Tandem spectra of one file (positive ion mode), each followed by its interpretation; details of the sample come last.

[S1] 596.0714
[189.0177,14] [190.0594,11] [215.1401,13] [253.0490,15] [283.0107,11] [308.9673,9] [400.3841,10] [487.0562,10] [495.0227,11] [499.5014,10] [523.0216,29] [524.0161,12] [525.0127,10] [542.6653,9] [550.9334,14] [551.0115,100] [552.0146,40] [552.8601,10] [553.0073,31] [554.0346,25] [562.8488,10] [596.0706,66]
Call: Neutral losses: C2H7N to 551.0115. RT = 162 s

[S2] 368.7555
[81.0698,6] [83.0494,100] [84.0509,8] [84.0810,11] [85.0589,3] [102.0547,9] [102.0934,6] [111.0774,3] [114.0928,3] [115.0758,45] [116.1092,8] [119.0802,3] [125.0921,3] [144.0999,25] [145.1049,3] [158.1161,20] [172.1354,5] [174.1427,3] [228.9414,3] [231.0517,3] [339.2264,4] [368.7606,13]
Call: Small ions: 102.0547 C4H8NO2+, 84.0810 C5H10N+, 81.0698 C6H9+. RT = 187 s

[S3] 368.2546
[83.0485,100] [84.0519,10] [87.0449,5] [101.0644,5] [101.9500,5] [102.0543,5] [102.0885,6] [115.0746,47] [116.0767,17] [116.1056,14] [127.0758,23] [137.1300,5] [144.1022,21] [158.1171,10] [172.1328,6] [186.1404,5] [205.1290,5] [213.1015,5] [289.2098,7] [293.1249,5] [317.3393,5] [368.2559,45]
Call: Best ion formula, uncertain: C19H34N3O4+. A better scan would help confirm this. RT = 185 s.
Peak assignments: 368.2559: C19H34N3O4+ (precursor); 172.1328: C9H18NO2+; 158.1171: C8H16NO2+; 144.1022: C7H14NO2+; 127.0758: C7H11O2+; 115.0746: C6H11O2+; 102.0543: C4H8NO2+; 87.0449: C4H7O2+; 83.0485: C5H7O+

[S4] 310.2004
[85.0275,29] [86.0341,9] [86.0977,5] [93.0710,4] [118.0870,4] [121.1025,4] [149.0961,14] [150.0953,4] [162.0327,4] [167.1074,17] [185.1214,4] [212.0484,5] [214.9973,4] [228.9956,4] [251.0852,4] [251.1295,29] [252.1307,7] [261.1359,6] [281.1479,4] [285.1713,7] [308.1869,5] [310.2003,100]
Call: Best ion formula, uncertain: C17H28NO4+. Likely class: Fatty Acyls. RT = 201 s.
Peak assignments: 310.2003: C17H28NO4+ (precursor); 251.1295: C14H19O4+ (loss of C3H9N); 167.1074: C10H15O2+; 149.0961: C10H13O+; 121.1025: C9H13+; 118.0870: C5H12NO2+; 93.0710: C7H9+; 86.0977: C5H12N+; 85.0275: C4H5O2+

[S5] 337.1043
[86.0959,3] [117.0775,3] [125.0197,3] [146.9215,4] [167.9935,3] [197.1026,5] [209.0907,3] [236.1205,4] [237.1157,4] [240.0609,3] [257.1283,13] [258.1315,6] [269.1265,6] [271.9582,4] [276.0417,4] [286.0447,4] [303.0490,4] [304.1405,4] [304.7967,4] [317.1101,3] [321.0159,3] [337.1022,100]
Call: Candidate ion formulas, none certain: C16H21N2O2S2+ (52% of fragment height). Small ions: 86.0959 C5H12N+. Often a marker: 86.0959 (leucine or isoleucine immonium); isomers are possible. RT = 196 s

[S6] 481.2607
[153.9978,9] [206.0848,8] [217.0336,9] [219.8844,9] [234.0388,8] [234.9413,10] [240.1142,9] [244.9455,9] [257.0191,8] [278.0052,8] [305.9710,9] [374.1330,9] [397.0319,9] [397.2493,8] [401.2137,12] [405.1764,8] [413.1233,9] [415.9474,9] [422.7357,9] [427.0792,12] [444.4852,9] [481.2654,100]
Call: Best ion formula, uncertain: C20H42NaO11+. Another ion of the same compound would help confirm this. RT = 154 s

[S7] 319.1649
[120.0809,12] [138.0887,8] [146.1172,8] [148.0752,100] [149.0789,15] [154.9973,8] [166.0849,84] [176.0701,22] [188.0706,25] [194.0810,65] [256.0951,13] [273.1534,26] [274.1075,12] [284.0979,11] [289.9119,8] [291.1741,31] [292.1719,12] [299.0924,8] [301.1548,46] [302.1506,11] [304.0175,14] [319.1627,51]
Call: Likely formula C17H22N2O4 ([M+H]+, ion C17H23N2O4+). RT = 199 s.
Peak assignments: 319.1627: C17H23N2O4+ (precursor); 301.1548: C17H21N2O3+ (loss of H2O); 274.1075: C15H16NO4+ (loss of C2H7N); 256.0951: C15H14NO3+ (loss of C2H9NO); 194.0810: C10H12NO3+; 188.0706: C11H10NO2+; 176.0701: C10H10NO2+; 148.0752: C9H10NO+; 146.1172: C7H16NO2+; 120.0809: C8H10N+

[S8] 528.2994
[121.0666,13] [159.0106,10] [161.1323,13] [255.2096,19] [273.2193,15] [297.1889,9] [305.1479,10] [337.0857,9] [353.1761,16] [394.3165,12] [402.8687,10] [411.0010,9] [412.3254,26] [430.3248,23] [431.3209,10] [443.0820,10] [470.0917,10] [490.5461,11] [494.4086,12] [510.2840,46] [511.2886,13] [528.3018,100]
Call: Best ion formula, uncertain: C27H46NO7S+. RT = 195 s

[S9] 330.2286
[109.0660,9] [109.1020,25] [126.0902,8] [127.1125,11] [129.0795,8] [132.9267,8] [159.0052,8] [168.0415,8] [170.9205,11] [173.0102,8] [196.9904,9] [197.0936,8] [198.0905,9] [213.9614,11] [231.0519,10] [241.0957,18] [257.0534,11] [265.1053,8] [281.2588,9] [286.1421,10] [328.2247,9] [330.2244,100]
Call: Small ions: 127.1125 C8H15O+, 109.1020 C8H13+, 109.0660 C7H9O+. RT = 199 s

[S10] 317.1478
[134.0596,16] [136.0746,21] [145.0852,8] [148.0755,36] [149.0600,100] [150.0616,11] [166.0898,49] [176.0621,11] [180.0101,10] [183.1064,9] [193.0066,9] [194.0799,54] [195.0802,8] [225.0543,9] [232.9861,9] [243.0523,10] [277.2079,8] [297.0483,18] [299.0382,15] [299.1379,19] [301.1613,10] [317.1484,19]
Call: Composition C17H21N2O4+; not identified further. A better scan would help confirm this. RT = 195 s.
Peak assignments: 317.1484: C17H21N2O4+ (precursor); 299.1379: C17H19N2O3+ (loss of H2O); 225.0543: C14H9O3+ (loss of C3H12N2O); 195.0802: C14H11O+; 194.0799: C10H12NO3+; 149.0600: C9H9O2+; 148.0755: C9H10NO+; 145.0852: C7H13O3+; 136.0746: C8H10NO+; 134.0596: C8H8NO+

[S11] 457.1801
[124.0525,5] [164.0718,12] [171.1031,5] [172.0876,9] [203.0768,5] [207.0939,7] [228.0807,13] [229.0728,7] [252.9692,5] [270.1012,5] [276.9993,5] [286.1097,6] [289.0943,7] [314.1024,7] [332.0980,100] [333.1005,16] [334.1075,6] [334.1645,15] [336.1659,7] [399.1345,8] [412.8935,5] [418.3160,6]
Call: Candidate ion formulas, none certain: C24H29N2O5S+ (89% of fragment height). RT = 174 s

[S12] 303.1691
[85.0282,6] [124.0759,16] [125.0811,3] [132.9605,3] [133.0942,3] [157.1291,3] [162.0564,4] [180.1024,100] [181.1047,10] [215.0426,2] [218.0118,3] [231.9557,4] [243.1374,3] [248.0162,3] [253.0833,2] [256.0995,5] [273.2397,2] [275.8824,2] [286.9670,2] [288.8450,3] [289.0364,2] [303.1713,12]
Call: Likely formula C17H22N2O3 ([M+H]+, ion C17H23N2O3+). A better scan would help confirm this. RT = 197 s.
Peak assignments: 303.1713: C17H23N2O3+ (precursor); 180.1024: C10H14NO2+; 124.0759: C7H10NO+; 85.0282: C4H5O2+

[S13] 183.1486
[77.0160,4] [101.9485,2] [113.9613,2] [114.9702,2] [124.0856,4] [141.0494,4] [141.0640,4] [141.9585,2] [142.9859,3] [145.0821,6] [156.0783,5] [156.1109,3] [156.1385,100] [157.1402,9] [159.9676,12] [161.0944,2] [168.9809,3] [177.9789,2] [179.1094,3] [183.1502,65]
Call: Likely formula C10H18N2O ([M+H]+, ion C10H19N2O+). A better scan would help confirm this. RT = 183 s.
Peak assignments: 183.1502: C10H19N2O+ (precursor); 156.1385: C9H18NO+ (loss of HCN)

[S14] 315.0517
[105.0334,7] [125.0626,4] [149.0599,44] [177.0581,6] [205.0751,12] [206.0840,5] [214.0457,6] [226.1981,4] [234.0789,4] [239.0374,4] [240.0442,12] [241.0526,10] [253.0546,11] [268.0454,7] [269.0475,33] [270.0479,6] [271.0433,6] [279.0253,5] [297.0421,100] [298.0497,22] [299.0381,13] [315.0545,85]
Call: [M+H]+ of C16H11ClN2O3; best candidate, uncertain: 5-[(7-chloroquinolin-4-yl)amino]-2-hydroxybenzoic acid, O=C(O)c1cc(Nc2ccnc3cc(Cl)ccc23)ccc1O. Likely class: Quinolines and derivatives. RT = 180 s.
Peak assignments: 315.0545: C16H12ClN2O3+ (precursor); 297.0421: C16H10ClN2O2+ (loss of H2O); 269.0475: C15H10ClN2O+ (loss of CH2O2); 253.0546: C15H10ClN2+ (loss of CH2O3); 241.0526: C14H10ClN2+ (loss of C2H2O3); 239.0374: C14H8ClN2+ (loss of C2H4O3); 205.0751: C14H9N2+; 149.0599: C9H9O2+; 105.0334: C7H5O+
Chance of each structure for C16H11ClN2O3 [M+H]+: 5-[(7-chloroquinolin-4-yl)amino]-2-hydroxybenzoic acid, O=C(O)c1cc(Nc2ccnc3cc(Cl)ccc23)ccc1O (67%); none of these (33%)

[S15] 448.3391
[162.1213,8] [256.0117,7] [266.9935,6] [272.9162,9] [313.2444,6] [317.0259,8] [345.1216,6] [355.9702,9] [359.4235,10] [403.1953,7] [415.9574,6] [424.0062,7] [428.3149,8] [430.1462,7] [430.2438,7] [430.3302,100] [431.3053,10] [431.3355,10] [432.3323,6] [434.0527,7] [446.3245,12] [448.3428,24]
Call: Composition C27H46NO4+; not identified further. A better scan would help confirm this. RT = 214 s.
Peak assignments: 448.3428: C27H46NO4+ (precursor); 430.3302: C27H44NO3+ (loss of H2O)

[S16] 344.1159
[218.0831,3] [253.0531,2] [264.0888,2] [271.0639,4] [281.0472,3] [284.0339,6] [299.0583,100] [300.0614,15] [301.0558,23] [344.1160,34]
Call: Likely metal adduct ion. RT = 178 s

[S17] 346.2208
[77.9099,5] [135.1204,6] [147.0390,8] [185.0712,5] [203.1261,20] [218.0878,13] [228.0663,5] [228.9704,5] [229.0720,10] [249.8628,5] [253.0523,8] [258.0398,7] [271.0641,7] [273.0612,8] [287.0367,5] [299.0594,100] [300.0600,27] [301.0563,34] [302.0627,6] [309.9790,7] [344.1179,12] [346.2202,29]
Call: Best ion formula, uncertain: C17H32NO6+. A better scan would help confirm this. Some main peaks are unassigned, so the spectrum may be mixed. RT = 175 s

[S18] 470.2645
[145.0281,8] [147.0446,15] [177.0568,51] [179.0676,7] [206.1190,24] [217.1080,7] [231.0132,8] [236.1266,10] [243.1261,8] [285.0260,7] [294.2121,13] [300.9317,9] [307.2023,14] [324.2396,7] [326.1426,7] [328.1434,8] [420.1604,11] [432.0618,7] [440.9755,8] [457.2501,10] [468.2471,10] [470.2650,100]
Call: Likely formula C26H35N3O5 ([M+H]+, ion C26H36N3O5+). A better scan would help confirm this. RT = 165 s.
Peak assignments: 470.2650: C26H36N3O5+ (precursor); 307.2023: C17H27N2O3+; 236.1266: C13H18NO3+; 217.1080: C10H17O5+; 206.1190: C12H16NO2+; 179.0676: C5H11N2O5+; 147.0446: C9H7O2+; 145.0281: C9H5O2+

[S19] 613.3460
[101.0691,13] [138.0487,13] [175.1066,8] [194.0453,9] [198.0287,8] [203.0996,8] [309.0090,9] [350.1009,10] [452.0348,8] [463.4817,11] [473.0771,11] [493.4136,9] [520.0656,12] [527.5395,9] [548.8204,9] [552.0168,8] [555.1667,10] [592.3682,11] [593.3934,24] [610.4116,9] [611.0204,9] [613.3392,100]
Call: Best ion formula, uncertain: C26H54NaO14+. Another ion of the same compound would help confirm this. RT = 170 s

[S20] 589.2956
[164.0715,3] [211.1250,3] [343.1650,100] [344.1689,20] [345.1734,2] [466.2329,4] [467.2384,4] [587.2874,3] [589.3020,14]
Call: Likely formula C33H38N4O6 ([M+H]+, ion C33H39N4O6+). Likely class: Tetrapyrroles and derivatives. What was isolated is the M+2 isotope of that ion. RT = 222 s

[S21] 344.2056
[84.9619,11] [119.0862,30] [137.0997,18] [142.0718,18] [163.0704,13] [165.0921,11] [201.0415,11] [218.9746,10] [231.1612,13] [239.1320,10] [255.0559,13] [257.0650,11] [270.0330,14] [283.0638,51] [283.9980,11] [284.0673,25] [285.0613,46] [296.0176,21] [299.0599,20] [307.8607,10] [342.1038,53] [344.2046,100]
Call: Small ions: 119.0862 C9H11+. RT = 165 s

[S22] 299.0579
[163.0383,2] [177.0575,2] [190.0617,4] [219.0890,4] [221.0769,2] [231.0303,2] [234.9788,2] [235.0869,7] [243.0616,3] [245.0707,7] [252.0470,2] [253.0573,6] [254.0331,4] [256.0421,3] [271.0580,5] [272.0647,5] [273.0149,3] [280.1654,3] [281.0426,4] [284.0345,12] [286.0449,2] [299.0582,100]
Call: Best ion formula, uncertain: C16H12ClN2O2+. RT = 178 s

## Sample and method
Organism or sample type: Homo sapiens
Mass spectrometer: impact
Method: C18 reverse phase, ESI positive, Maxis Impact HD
Time: day 12
Clinical group: healthy
Material: feces
Extract: ethanol-water (9:1)
Study: Malawi Legume Study
Tags: Stool, metabolomics
